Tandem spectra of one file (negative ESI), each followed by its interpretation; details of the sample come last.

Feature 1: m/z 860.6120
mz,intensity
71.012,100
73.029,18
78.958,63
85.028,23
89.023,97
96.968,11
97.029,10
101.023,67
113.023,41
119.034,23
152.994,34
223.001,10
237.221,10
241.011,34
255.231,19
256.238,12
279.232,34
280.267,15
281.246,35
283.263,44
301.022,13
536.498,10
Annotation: Probably Hex2Cer 34:1;O2, C46H87NO13, as [M-H]-. Estimated probability 0.86.
Peak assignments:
  m/z 71.012 C3H3O2-
  m/z 73.029 C3H5O2-
  m/z 85.028 C4H5O2-
  m/z 89.023 C3H5O3-
  m/z 97.029 C5H5O2-
  m/z 101.023 C4H5O3-
  m/z 113.023 C5H5O3-
  m/z 119.034 C4H7O4-
  m/z 237.221 C16H29O-
  m/z 255.231 C16H31O2-
  m/z 279.232 C18H31O2-
  m/z 281.246 C18H33O2-
  m/z 283.263 C18H35O2-
  m/z 536.498 C34H66NO3-

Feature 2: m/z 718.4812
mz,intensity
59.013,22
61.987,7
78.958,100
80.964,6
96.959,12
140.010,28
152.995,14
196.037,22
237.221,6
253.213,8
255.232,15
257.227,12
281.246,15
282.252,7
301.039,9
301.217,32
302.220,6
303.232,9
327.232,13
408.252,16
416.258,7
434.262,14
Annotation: Best ion formula, uncertain: C41H69NO7P-. Class: Glycerophospholipids. Estimated probability 0.55.
Peak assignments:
  m/z 59.013 C2H3O2-
  m/z 78.958 O3P-
  m/z 140.010 C2H7NO4P-
  m/z 196.037 C5H11NO5P-
  m/z 237.221 C16H29O-
  m/z 255.232 C16H31O2-
  m/z 257.227 C19H29-
  m/z 281.246 C18H33O2-
  m/z 303.232 C20H31O2-
  m/z 327.232 C22H31O2-
  m/z 408.252 C26H34NO3-

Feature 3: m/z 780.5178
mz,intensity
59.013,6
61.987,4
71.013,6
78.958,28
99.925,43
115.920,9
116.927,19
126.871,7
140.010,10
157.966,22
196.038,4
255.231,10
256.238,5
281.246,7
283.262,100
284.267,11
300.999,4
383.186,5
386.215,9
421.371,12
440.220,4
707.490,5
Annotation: Best ion formula, uncertain: C43H75NO9P-. This ion alone may not settle the call. Estimated probability 0.74.
Peak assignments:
  m/z 59.013 C2H3O2-
  m/z 71.013 C3H3O2-
  m/z 78.958 O3P-
  m/z 140.010 C2H7NO4P-
  m/z 255.231 C16H31O2-
  m/z 281.246 C18H33O2-
  m/z 283.262 C18H35O2-
  m/z 440.220 C22H35NO6P-

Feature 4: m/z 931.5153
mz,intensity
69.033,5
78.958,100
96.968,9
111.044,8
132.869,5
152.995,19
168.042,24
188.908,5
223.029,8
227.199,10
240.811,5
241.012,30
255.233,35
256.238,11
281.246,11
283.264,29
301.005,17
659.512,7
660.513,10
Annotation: A weak lead: PI 38:5;O3, C47H81O16P, [M-H]-. Estimated probability 0.53.
Peak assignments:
  m/z 69.033 C4H5O-
  m/z 78.958 O3P-
  m/z 96.968 H2O4P-
  m/z 111.044 C6H7O2-
  m/z 168.042 C8H8O4-•
  m/z 227.199 C14H27O2-
  m/z 281.246 C18H33O2-
  m/z 659.512 C41H72O4P-

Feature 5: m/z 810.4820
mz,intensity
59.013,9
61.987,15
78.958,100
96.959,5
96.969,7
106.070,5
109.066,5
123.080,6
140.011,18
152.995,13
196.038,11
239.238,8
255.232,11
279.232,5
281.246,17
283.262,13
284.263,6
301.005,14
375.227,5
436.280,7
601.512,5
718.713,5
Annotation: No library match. No confident formula.

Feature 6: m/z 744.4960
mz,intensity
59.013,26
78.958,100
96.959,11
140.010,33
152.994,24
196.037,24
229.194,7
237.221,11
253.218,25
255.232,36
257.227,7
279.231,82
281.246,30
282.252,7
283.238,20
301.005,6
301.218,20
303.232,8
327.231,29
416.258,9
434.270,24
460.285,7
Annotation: A weak lead: PE 38:6, C43H74NO8P, [M-H-H2O]-. This ion alone may not settle the call. Estimated probability 0.52.
Peak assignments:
  m/z 59.013 C2H3O2-
  m/z 78.958 O3P-
  m/z 140.010 C2H7NO4P-
  m/z 196.037 C5H11NO5P-
  m/z 229.194 C17H25-
  m/z 237.221 C16H29O-
  m/z 255.232 C16H31O2-
  m/z 257.227 C19H29-
  m/z 279.231 C18H31O2-
  m/z 281.246 C18H33O2-
  m/z 303.232 C20H31O2-
  m/z 327.231 C22H31O2-

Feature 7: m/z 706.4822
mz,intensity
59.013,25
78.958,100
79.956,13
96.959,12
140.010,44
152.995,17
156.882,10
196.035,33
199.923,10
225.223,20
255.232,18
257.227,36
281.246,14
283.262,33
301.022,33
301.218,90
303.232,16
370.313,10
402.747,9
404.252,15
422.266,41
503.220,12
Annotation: Best ion formula, uncertain: C40H69NO7P-. Class: Glycerophospholipids. Estimated probability 0.55.
Peak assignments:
  m/z 59.013 C2H3O2-
  m/z 78.958 O3P-
  m/z 140.010 C2H7NO4P-
  m/z 255.232 C16H31O2-
  m/z 257.227 C19H29-
  m/z 281.246 C18H33O2-
  m/z 283.262 C18H35O2-
  m/z 303.232 C20H31O2-
  m/z 422.266 C20H41NO6P-

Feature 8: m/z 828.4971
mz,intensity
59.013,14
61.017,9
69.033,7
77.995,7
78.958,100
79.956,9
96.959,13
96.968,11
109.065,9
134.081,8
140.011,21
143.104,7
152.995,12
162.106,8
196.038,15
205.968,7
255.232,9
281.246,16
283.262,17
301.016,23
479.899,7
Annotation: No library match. No confident formula.

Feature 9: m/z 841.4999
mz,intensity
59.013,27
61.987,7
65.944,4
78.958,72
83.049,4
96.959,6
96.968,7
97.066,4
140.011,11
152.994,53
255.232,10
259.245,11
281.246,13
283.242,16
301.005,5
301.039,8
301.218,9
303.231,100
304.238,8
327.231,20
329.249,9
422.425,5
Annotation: Best ion formula, uncertain: C46H75NaO10P-.
Peak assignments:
  m/z 59.013 C2H3O2-
  m/z 78.958 O3P-
  m/z 96.968 H2O4P-
  m/z 97.066 C6H9O-
  m/z 140.011 C6H4O4-•
  m/z 255.232 C16H31O2-
  m/z 281.246 C18H33O2-
  m/z 283.242 C21H31-
  m/z 303.231 C20H31O2-
  m/z 327.231 C22H31O2-

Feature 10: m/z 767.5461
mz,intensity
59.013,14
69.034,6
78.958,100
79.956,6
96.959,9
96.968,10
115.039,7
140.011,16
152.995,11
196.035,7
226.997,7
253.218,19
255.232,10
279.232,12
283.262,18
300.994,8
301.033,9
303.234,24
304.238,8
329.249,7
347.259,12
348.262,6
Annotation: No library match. No confident formula.

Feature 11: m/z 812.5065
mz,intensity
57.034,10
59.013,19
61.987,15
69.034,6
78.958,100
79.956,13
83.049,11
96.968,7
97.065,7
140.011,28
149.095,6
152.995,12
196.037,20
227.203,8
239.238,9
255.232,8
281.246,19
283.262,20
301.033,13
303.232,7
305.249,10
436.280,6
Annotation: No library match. No confident formula.

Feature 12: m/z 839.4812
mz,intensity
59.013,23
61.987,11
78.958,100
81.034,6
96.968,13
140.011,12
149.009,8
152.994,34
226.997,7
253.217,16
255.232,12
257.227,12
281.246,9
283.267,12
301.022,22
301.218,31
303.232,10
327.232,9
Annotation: Best ion formula, uncertain: C46H73NaO10P-. Class: Glycerophospholipids. This ion alone may not settle the call. Estimated probability 0.86.
Peak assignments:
  m/z 59.013 C2H3O2-
  m/z 78.958 O3P-
  m/z 81.034 C5H5O-
  m/z 96.968 H2O4P-
  m/z 140.011 C6H4O4-•
  m/z 149.009 C4H5O6-
  m/z 255.232 C16H31O2-
  m/z 257.227 C19H29-
  m/z 281.246 C18H33O2-
  m/z 301.022 C13H11NaO5P-
  m/z 303.232 C20H31O2-
  m/z 327.232 C22H31O2-

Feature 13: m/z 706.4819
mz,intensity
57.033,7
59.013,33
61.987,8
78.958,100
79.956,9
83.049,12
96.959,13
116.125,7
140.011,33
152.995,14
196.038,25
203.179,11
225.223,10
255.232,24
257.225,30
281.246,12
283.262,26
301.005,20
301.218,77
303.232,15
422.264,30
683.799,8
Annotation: Best ion formula, uncertain: C40H69NO7P-. Class: Glycerophospholipids. Estimated probability 0.55.
Peak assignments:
  m/z 59.013 C2H3O2-
  m/z 78.958 O3P-
  m/z 83.049 C5H7O-
  m/z 140.011 C2H7NO4P-
  m/z 203.179 C15H23-
  m/z 255.232 C16H31O2-
  m/z 257.225 C19H29-
  m/z 281.246 C18H33O2-
  m/z 283.262 C18H35O2-
  m/z 303.232 C20H31O2-
  m/z 422.264 C20H41NO6P-

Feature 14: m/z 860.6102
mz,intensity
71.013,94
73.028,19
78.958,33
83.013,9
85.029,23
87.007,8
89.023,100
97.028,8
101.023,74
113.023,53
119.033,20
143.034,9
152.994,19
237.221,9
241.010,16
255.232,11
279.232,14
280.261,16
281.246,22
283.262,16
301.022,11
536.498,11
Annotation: Probably Hex2Cer 34:1;O2, C46H87NO13, as [M-H]-. Estimated probability 0.86.
Peak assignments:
  m/z 71.013 C3H3O2-
  m/z 73.028 C3H5O2-
  m/z 83.013 C4H3O2-
  m/z 85.029 C4H5O2-
  m/z 87.007 C3H3O3-
  m/z 89.023 C3H5O3-
  m/z 101.023 C4H5O3-
  m/z 113.023 C5H5O3-
  m/z 143.034 C6H7O4-
  m/z 237.221 C16H29O-
  m/z 255.232 C16H31O2-
  m/z 279.232 C18H31O2-
  m/z 280.261 C18H34NO-
  m/z 281.246 C18H33O2-
  m/z 283.262 C18H35O2-
  m/z 536.498 C34H66NO3-

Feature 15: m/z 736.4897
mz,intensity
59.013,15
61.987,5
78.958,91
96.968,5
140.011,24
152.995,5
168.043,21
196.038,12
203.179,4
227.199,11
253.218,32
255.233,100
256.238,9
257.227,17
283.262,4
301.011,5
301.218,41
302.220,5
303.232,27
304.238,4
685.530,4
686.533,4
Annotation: The ion is C41H71NO8P-. Class: Glycerophospholipids. Estimated probability 0.95.
Peak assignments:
  m/z 59.013 C2H3O2-
  m/z 78.958 O3P-
  m/z 96.968 H2O4P-
  m/z 140.011 C2H7NO4P-
  m/z 168.043 C4H11NO4P-
  m/z 203.179 C15H23-
  m/z 227.199 C14H27O2-
  m/z 283.262 C18H35O2-
  m/z 303.232 C20H31O2-

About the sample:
Source given for the study: Rattus norvegicus
Instrument: Thermo Q Exactive HF-X Orbitrap
Preparation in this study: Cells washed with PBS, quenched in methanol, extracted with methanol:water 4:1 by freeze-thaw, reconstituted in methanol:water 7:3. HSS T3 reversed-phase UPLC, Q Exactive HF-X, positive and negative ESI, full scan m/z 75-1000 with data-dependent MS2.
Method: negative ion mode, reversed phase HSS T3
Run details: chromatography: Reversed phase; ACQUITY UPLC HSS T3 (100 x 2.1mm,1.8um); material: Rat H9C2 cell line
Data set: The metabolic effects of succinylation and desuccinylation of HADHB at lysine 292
